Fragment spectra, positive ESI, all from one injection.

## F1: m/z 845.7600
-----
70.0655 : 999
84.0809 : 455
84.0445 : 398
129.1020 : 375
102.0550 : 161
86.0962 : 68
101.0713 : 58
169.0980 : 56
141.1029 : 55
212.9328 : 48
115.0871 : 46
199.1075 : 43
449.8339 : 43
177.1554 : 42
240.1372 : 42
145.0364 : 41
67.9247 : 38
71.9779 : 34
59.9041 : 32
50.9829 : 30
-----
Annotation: Fragments with one fitting formula: 141.1029 C7H13N2O+, 102.0550 C4H8NO2+, 101.0713 C4H9N2O+, 86.0962 C5H12N+, 84.0809 C5H10N+, 84.0445 C4H6NO+, 70.0655 C4H8N+. Possible markers: 84.0809 (lysine or pipecolate immonium), 84.0445 (glutamate or glutamine fragment), 70.0655 (proline immonium). Observed at 3.0 min.

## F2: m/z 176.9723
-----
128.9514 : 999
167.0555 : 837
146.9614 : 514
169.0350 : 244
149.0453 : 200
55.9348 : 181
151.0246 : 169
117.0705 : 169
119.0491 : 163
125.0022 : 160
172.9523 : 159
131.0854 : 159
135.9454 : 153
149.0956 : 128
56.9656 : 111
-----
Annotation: Likely inorganic or metal-containing ion. This scan alone may not settle the call. Observed at 2.9 min.

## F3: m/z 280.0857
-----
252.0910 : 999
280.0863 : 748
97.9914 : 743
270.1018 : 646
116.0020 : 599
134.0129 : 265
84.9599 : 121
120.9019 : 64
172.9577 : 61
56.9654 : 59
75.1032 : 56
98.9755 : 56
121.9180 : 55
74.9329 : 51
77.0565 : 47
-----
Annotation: Likely calcium adduct ion: CaC12H18NO4+. Observed at 2.8 min.

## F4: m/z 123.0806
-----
123.0805 : 999 <precursor>
95.0857 : 457 <C7H11+>
100.0244 : 422
67.0546 : 359 <C5H7+>
95.0493 : 358 <C6H7O+>
81.0700 : 303 <C6H9+>
80.0497 : 277
79.0546 : 267 <C6H7+>
93.0701 : 177 <C7H9+>
97.0076 : 149
96.0445 : 132
118.0349 : 71
55.0547 : 61 <C4H7+>
79.0181 : 54 <C5H3O+>
82.0139 : 50
83.0607 : 50
108.0571 : 43
107.0607 : 42
72.9376 : 42
64.9275 : 34
88.0228 : 34
105.0702 : 33 <C8H9+>
58.9955 : 32
101.0254 : 28
56.9653 : 26
53.0389 : 26 <C4H5+>
52.9297 : 23
-----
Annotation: Likely formula C8H10O ([M+H]+, ion C8H11O+). Observed at 3.0 min.

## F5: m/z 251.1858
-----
59.0497 : 999 <C3H7O+>
232.9277 : 71
167.7966 : 61
84.0447 : 55
90.0521 : 53
-----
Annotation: [M+H]+ of C12H26O5; best candidate, uncertain: Tetrapropylene glycol, CC(O)COC(C)COC(C)COC(C)CO. Likely class: Organooxygen compounds. This scan alone may not settle the call. Observed at 2.9 min.
Chance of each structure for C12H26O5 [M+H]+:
Tetrapropylene glycol, CC(O)COC(C)COC(C)COC(C)CO, p=0.54
CC(O)COC(C)COCC(C)OCC(C)O, p=0.04
something else, p=0.42

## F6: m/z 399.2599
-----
89.0598 : 999 <C4H9O2+>
133.0860 : 447 <C6H13O3+>
59.0497 : 124 <C3H7O+>
87.0442 : 65 <C4H7O2+>
70.0655 : 59
103.0754 : 51 <C5H11O2+>
-----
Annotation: Best ion formula, uncertain: C18H39O9+. Another ion of the same compound would help confirm this. Observed at 2.9 min.

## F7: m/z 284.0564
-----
284.0564 : 999 <precursor>
151.0756 : 293 <C9H11O2+>
240.0673 : 206 <C9H15NNaO3S+>
163.1115 : 135
109.0649 : 89 <C7H9O+>
223.1332 : 81
137.0958 : 42 <C9H13O+>
152.0795 : 41
94.0431 : 35
137.0160 : 35
157.9956 : 34
168.9740 : 32
-----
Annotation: Best ion formula, uncertain: C10H15NNaO5S+. Another ion of the same compound would help confirm this. Observed at 3.1 min.

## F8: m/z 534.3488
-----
89.0598 : 999 <C4H9O2+>
133.0860 : 815 <C6H13O3+>
70.0655 : 474
177.1130 : 322 <C8H17O4+>
129.1020 : 119
86.0964 : 108
110.0712 : 105
84.0810 : 90
72.0812 : 89
120.0815 : 79
175.0978 : 74
349.9203 : 73
136.0764 : 70
299.8650 : 69
80.9055 : 66
94.0604 : 66
220.8875 : 60
55.9120 : 54
-----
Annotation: Composition C23H52NO12+; not identified further. Likely class: Organooxygen compounds. This scan alone may not settle the call. Observed at 3.1 min.

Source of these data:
Organism: Mus musculus
MS platform: Q Exactive
Preparation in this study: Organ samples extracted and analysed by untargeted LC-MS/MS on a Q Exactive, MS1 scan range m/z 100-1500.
Sex: female
Material: brain
Dataset: ABX 3D Mouse Plates 22-28
Accession: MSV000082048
